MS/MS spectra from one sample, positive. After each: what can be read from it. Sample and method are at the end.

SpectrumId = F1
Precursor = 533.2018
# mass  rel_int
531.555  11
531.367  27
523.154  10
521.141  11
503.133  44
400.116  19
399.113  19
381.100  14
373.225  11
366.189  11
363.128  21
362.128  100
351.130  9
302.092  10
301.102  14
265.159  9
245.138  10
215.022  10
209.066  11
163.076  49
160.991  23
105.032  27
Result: Tentative composition C26H26FN8O4+. This spectrum alone may not be enough to confirm it. RT 366 s.
Possible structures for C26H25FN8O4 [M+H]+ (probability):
- C#CCN(Cc1cc2c(=O)[nH]c(C)nc2cc1C)c1ccc(C(=O)NC(CCc2nn[nH]n2)C(=O)O)c(F)c1 (0.43)
- other (0.57)

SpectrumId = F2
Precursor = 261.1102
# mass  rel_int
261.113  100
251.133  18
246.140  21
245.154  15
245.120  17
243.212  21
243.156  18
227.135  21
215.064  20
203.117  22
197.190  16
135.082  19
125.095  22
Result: Tentative composition C13H18NaO4+. A better scan would help confirm this. Some main peaks are unassigned, so the spectrum may be mixed. RT 343 s.

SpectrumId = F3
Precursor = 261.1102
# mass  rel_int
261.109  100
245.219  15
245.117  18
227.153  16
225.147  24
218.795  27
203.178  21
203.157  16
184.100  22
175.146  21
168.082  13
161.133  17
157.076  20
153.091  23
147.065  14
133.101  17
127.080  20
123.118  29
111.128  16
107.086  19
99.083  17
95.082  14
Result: Tentative composition C13H18NaO4+. Another ion of the same compound would help confirm this. RT 372 s.

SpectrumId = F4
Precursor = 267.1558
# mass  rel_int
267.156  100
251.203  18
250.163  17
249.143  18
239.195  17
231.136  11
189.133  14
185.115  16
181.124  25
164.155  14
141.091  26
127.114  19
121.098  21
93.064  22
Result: Tentative composition C13H24NaO4+. Another ion of the same compound would help confirm this. RT 339 s.

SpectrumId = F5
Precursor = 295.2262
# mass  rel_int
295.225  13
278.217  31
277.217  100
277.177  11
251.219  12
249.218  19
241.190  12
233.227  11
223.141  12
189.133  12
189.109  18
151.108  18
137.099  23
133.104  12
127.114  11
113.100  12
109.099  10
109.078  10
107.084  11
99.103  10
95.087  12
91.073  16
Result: The ion is C18H31O3+. Some main peaks are unassigned, so the spectrum may be mixed. RT 368 s.

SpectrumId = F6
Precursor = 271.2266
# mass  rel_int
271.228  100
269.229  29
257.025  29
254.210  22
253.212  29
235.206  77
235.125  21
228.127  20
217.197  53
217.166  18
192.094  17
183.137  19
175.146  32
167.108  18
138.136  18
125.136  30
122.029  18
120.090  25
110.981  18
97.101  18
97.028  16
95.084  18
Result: Tentative composition C16H31O3+. RT 350 s.

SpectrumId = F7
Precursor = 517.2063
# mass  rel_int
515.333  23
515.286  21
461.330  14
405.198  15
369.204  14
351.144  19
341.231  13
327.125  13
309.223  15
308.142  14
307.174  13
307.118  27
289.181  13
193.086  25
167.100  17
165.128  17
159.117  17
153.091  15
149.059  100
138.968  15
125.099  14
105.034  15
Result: Tentative composition C27H33O10+. RT 347 s.
Peak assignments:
- 105.034 C7H5O+
- 149.059 C9H9O2+
- 153.091 C9H13O2+
- 159.117 C12H15+
- 165.128 C11H17O+
- 193.086 C11H13O3+
- 289.181 C18H25O3+
- 307.118 C16H19O6+
- 309.223 C22H29O+
- 327.125 C19H19O5+
- 351.144 C18H23O7+
- 369.204 C23H29O4+

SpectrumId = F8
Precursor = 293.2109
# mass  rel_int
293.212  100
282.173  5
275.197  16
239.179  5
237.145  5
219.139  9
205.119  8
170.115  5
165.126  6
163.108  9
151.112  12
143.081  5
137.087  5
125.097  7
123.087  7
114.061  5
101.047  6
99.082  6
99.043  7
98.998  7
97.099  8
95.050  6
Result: Tentative composition C18H29O3+. RT 337 s.

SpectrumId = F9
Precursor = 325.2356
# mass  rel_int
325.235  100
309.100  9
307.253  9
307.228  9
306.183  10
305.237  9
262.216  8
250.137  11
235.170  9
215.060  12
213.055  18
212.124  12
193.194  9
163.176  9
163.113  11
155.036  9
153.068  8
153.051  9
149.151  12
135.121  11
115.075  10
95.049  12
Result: Tentative composition C17H34NaO4+. Another ion of the same compound would help confirm this. RT 351 s.

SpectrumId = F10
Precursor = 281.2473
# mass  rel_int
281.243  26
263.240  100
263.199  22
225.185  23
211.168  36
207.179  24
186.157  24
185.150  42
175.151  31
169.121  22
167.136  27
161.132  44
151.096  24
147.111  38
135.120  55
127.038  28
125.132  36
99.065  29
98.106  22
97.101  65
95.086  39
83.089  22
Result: Tentative composition C18H33O2+. Some main peaks are unassigned, so the spectrum may be mixed. RT 369 s.

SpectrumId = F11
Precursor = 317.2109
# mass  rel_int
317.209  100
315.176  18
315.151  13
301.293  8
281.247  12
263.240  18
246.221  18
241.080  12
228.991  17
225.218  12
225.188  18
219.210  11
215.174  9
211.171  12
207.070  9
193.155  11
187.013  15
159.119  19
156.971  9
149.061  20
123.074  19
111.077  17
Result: Tentative composition C18H30NaO3+. Another ion of the same compound would help confirm this. RT 372 s.

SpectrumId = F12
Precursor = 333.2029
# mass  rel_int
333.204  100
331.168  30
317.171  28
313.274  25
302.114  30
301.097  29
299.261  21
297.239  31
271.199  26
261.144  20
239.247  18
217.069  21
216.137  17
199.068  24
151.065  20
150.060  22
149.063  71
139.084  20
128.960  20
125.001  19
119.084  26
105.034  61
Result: Tentative composition C18H30NaO4+. Another ion of the same compound would help confirm this. Some main peaks are unassigned, so the spectrum may be mixed. RT 340 s.

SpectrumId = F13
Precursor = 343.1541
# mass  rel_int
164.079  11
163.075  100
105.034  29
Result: [M+H]+ of C20H22O5; a weak lead is Di(propylene glycol) dibenzoate, CC(COCC(C)OC(=O)c1ccccc1)OC(=O)c1ccccc1 or something close to it. A better scan would help confirm this. RT 354 s.
Peak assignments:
- 105.034 C7H5O+
- 163.075 C10H11O2+
Possible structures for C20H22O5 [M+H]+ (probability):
- Di(propylene glycol) dibenzoate, CC(COCC(C)OC(=O)c1ccccc1)OC(=O)c1ccccc1 (0.39)
- 2-(2-benzoyloxypropoxy)propyl benzoate, CC(COC(=O)c1ccccc1)OCC(C)OC(=O)c1ccccc1 (0.07)
- 3-(3-benzoyloxypropoxy)propyl benzoate, O=C(OCCCOCCCOC(=O)c1ccccc1)c1ccccc1 (0.06)
- other (0.48)

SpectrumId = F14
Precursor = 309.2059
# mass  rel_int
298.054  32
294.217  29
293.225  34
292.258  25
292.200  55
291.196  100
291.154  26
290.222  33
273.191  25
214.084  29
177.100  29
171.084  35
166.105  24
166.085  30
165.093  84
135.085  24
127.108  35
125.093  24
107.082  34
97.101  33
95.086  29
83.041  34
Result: The ion is C18H29O4+. Some main peaks are unassigned, so the spectrum may be mixed. RT 348 s.

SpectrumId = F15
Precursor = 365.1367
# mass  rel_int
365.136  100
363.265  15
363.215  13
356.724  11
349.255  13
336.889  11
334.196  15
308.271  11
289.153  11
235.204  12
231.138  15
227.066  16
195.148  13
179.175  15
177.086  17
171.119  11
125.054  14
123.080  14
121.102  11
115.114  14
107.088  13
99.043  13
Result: The ion is C20H22NaO5+. Another ion of the same compound would help confirm this. RT 353 s.

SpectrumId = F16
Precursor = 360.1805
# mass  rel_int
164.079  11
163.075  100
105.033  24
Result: Tentatively Di(propylene glycol) dibenzoate, CC(COCC(C)OC(=O)c1ccccc1)OC(=O)c1ccccc1 (C20H22O5, [M+NH4]+). RT 355 s.
Peak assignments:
- 105.033 C7H5O+
- 163.075 C10H11O2+
Possible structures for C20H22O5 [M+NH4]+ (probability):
- Di(propylene glycol) dibenzoate, CC(COCC(C)OC(=O)c1ccccc1)OC(=O)c1ccccc1 (0.61)
- 2-(2-benzoyloxypropoxy)propyl benzoate, CC(COC(=O)c1ccccc1)OCC(C)OC(=O)c1ccccc1 (0.14)
- 2-(1-benzoyloxypropan-2-yloxy)propyl benzoate, CC(COC(=O)c1ccccc1)OC(C)COC(=O)c1ccccc1 (0.06)
- 3-(3-benzoyloxypropoxy)propyl benzoate, O=C(OCCCOCCCOC(=O)c1ccccc1)c1ccccc1 (0.04)
- other (0.15)

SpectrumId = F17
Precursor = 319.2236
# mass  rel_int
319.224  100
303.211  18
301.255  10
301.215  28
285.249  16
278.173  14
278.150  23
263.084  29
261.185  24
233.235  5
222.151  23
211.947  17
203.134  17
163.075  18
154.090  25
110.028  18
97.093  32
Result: Tentative composition C20H31O3+. A better scan would help confirm this. Some main peaks are unassigned, so the spectrum may be mixed. RT 355 s.

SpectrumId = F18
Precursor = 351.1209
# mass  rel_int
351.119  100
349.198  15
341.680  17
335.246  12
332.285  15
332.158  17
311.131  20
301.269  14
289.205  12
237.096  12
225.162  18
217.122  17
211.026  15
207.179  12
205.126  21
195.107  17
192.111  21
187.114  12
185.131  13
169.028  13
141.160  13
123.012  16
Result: Tentative composition C19H20NaO5+. Another ion of the same compound would help confirm this. Some main peaks are unassigned, so the spectrum may be mixed. RT 343 s.

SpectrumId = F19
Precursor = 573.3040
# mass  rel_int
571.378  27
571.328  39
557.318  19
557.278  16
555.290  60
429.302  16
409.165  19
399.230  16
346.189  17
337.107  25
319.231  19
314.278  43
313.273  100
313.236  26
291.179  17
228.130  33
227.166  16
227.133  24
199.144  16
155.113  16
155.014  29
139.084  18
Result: Losses from the precursor: H2O to 555.290. RT 350 s.

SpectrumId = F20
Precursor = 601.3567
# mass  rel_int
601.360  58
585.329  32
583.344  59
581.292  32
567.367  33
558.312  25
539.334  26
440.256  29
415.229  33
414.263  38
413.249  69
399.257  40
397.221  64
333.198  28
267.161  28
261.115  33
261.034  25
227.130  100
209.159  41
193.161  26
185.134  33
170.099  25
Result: Losses from the precursor: H2O to 583.344, H2S to 567.367. RT 338 s.

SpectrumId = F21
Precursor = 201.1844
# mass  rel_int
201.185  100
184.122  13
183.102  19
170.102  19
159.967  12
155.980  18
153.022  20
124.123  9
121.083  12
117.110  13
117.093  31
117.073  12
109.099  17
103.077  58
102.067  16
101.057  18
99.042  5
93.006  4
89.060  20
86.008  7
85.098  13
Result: Likely formula C12H24O2 ([M+H]+, ion C12H25O2+). RT 376 s.

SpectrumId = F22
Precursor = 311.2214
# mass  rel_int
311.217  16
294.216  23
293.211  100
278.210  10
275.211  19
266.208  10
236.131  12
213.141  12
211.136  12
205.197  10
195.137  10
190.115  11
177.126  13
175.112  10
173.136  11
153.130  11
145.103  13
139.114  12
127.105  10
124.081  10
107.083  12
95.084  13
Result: Tentative composition C18H31O4+. A better scan would help confirm this. Some main peaks are unassigned, so the spectrum may be mixed. RT 337 s.

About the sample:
Instrument: maXis
Method: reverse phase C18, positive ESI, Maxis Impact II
Run type: blank
Title: Lululemon clothes study
Accession: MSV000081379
